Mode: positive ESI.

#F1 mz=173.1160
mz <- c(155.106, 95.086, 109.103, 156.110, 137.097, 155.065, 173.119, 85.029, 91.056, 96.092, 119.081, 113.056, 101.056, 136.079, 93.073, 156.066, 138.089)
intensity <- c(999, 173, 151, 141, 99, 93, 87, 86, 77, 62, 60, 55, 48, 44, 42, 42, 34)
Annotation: C9H17O3+; most likely C9H16O3 as [M+H]+. No structure assigned. A better scan would help confirm this. Estimated probability 0.92. RT 224 s.
Ranked candidates for C9H16O3 [M+H]+: Hexacyclonate, O=C(O)CC1(CO)CCCCC1: 0.22; 6-(2-hydroxybutyl)oxan-2-one, CCC(O)CC1CCCC(=O)O1: 0.08; FA 9:1+1O, O=CCCCCCCCC(=O)O: 0.07; 8-oxo-nonanoic acid, CC(=O)CCCCCCC(=O)O: 0.06; something else: 0.57
Assigned peaks: 85.029 C4H5O2+ (loss of C5H12O); 95.086 C7H11+ (loss of C2H6O3); 109.103 C8H13+ (loss of CH2O2 + H2O); 137.097 C9H13O+ (loss of 2 H2O); 155.106 C9H15O2+ (loss of H2O); 173.119 C9H17O3+ (precursor)

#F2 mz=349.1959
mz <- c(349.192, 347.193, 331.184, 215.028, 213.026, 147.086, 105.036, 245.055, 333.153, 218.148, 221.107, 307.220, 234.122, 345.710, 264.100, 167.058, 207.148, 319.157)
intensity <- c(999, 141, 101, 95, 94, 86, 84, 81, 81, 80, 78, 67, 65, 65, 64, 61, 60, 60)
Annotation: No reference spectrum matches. No confident formula. Precursor loses H2O to 331.184. RT 217 s.

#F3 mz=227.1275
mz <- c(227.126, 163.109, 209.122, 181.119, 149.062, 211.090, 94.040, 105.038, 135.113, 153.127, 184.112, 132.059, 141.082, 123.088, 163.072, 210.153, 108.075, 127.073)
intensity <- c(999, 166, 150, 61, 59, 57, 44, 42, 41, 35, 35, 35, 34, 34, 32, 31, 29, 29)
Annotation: Tentative composition C12H19O4+. RT 221 s.

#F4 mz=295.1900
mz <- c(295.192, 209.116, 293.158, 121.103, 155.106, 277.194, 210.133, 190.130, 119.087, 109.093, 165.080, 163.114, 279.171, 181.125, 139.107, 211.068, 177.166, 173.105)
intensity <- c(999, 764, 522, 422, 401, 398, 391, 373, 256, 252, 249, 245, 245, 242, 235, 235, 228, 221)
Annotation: Tentative composition C17H27O4+. A better scan would help confirm this. Much of the strong signal is not assigned to this ion. RT 230 s.

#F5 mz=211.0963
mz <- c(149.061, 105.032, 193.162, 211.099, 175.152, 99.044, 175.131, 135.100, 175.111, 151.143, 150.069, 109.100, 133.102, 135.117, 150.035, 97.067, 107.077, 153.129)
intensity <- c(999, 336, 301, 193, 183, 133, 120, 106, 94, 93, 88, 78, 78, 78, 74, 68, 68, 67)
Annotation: C11H15O4+; most likely C11H14O4 as [M+H]+. No structure assigned. Estimated probability 0.81. RT 232 s.
Ranked candidates for C11H14O4 [M+H]+: 2-(2-Hydroxyethoxy)ethyl benzoate, O=C(OCCOCCO)c1ccccc1: 0.39; 2-(methoxymethoxy)ethyl benzoate, COCOCCOC(=O)c1ccccc1: 0.04; something else: 0.57
Assigned peaks: 99.044 C5H7O2+; 105.032 C7H5O+; 109.100 C8H13+; 133.102 C10H13+ (loss of CH2O4); 149.061 C9H9O2+ (loss of C2H6O2)

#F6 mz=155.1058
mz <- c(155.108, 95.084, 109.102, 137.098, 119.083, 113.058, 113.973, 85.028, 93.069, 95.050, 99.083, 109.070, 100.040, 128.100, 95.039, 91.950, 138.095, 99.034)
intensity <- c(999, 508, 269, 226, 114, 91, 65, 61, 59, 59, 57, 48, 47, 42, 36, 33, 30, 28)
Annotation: C9H15O2+; most likely C9H14O2 as [M+H]+. No structure assigned. Likely class: Lactones. A better scan would help confirm this. Estimated probability 0.92. RT 224 s.
Ranked candidates for C9H14O2 [M+H]+: Octahydrocoumarin, trans-(-)-, O=C1CCC2CCCCC2O1: 0.30; 5-pent-1-enyloxolan-2-one, CCCC=CC1CCC(=O)O1: 0.16; 5-(3-methylbut-1-enyl)oxolan-2-one, CC(C)C=CC1CCC(=O)O1: 0.04; 5-(2,2-dimethylcyclopropyl)oxolan-2-one, CC1(C)CC1C1CCC(=O)O1: 0.03; something else: 0.47
Assigned peaks: 85.028 C4H5O2+ (loss of C5H10); 93.069 C7H9+ (loss of C2H6O2); 95.050 C6H7O+ (loss of C3H8O); 95.084 C7H11+ (loss of C2H4O2); 109.102 C8H13+ (loss of CH2O2); 155.108 C9H15O2+ (precursor)

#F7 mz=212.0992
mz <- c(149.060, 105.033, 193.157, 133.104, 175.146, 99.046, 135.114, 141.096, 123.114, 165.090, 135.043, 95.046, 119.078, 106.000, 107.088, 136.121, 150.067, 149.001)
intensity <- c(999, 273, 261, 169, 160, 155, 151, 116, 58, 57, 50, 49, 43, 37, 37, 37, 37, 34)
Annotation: C11H15O4+; most likely C11H14O4 as [M+H]+. No structure assigned. The selected precursor is its M+1 isotope peak. Estimated probability 0.71. RT 232 s.

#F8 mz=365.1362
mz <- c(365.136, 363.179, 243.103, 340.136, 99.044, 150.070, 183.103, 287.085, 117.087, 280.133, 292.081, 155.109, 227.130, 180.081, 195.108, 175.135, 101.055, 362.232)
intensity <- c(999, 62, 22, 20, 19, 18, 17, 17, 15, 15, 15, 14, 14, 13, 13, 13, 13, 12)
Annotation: Composition C20H22NaO5+; not identified further. This ion alone may not settle the call. RT 221 s.

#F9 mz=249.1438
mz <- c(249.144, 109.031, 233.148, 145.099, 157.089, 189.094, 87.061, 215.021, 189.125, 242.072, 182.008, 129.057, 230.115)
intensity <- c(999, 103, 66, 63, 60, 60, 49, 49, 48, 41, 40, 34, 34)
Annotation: Tentative composition C13H22NaO3+. This ion alone may not settle the call. RT 211 s.

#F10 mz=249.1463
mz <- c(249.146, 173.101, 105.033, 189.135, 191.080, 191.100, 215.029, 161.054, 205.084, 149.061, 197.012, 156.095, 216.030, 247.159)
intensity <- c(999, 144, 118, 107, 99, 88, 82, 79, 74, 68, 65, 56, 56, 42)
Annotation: Tentative composition C15H21O3+. A better scan would help confirm this. RT 220 s.

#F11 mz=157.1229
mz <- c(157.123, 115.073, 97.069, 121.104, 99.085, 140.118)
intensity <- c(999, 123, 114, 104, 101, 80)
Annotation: Tentative composition C9H17O2+. A better scan would help confirm this. RT 229 s.

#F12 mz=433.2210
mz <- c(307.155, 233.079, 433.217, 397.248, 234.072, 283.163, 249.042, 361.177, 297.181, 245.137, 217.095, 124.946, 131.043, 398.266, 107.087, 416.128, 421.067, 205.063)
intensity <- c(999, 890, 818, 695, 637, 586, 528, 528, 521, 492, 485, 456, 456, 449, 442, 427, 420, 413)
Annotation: Composition C24H33O7+; not identified further. A better scan would help confirm this. Much of the strong signal is not assigned to this ion. RT 217 s.

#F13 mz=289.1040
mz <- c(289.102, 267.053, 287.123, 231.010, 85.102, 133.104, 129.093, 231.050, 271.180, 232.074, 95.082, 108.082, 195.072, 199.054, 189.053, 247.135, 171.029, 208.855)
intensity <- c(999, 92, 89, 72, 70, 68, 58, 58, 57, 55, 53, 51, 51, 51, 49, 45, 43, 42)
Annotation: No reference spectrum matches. No confident formula. Small ions: 129.093 C7H13O2+, 108.082 C7H10N+, 85.102 C6H13+. RT 215 s.

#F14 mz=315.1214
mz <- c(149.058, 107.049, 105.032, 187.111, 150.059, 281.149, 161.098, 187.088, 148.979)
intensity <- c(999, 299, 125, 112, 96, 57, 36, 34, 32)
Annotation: Composition C18H19O5+; not identified further. A better scan would help confirm this. Much of the strong signal is not assigned to this ion. RT 210 s.

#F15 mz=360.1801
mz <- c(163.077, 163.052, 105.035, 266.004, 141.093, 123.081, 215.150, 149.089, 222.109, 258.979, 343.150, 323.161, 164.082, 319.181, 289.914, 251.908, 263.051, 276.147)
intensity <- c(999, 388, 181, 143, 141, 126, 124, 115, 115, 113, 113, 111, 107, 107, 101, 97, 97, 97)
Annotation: [M+NH4]+ of C20H22O5; a weak lead is Di(propylene glycol) dibenzoate, CC(COCC(C)OC(=O)c1ccccc1)OC(=O)c1ccccc1 or something close to it. A better scan would help confirm this. Estimated probability 0.53. RT 219 s.
Ranked candidates for C20H22O5 [M+NH4]+: Di(propylene glycol) dibenzoate, CC(COCC(C)OC(=O)c1ccccc1)OC(=O)c1ccccc1: 0.31; 2-(2-benzoyloxypropoxy)propyl benzoate, CC(COC(=O)c1ccccc1)OCC(C)OC(=O)c1ccccc1: 0.07; 3-(2-benzoyloxypropoxy)propyl benzoate, CC(COCCCOC(=O)c1ccccc1)OC(=O)c1ccccc1: 0.07; something else: 0.55
Assigned peaks: 105.035 C7H5O+; 123.081 C8H11O+; 141.093 C8H13O2+; 163.077 C10H11O2+

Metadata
Organism: Homo sapiens
Instrument: maXis
Treatment: decomposition of donor body outdoors
Extract: 80% methanol
Material: skin swab
Clinical group: deceased
Method: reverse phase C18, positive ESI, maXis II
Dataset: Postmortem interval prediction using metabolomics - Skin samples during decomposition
